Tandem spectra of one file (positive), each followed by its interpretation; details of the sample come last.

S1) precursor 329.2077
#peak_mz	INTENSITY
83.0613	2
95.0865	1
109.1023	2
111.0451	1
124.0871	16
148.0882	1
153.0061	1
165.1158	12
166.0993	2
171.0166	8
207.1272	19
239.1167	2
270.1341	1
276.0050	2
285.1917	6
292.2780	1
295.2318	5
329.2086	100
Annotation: By mass alone: 124.0871 C6H10N3+, 111.0451 C6H7O2+, 109.1023 C8H13+, 95.0865 C7H11+, 83.0613 C4H7N2+. Formula: undetermined. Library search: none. RT = 5.1 min

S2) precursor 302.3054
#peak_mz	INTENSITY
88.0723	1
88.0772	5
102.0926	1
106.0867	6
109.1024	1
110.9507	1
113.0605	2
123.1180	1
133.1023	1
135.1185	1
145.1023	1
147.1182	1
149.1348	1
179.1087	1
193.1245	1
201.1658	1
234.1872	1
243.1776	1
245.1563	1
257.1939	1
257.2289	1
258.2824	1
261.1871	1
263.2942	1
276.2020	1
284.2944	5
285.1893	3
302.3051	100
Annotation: Ion C18H40NO2+, likely [M+H]+ of C18H39NO2; structure open. RT = 5.0 min

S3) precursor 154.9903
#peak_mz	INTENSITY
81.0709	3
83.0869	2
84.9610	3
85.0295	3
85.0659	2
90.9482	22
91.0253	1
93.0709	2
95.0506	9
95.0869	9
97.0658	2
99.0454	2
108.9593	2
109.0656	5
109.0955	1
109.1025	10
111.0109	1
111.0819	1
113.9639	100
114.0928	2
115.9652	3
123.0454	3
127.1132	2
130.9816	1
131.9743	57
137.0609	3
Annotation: Reads as iron adduct ion (FeC4H7N2O+). Confidence 0.92. RT = 4.7 min

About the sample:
Source given for the study: environmental samples
Instrument: Q Exactive
Preparation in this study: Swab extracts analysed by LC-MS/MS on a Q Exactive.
Study design: The design compares surface locations and body sites by untargeted metabolomics.
Area: passenger
Material: car surface swab
Project: MS Human habitat Group 3
MassIVE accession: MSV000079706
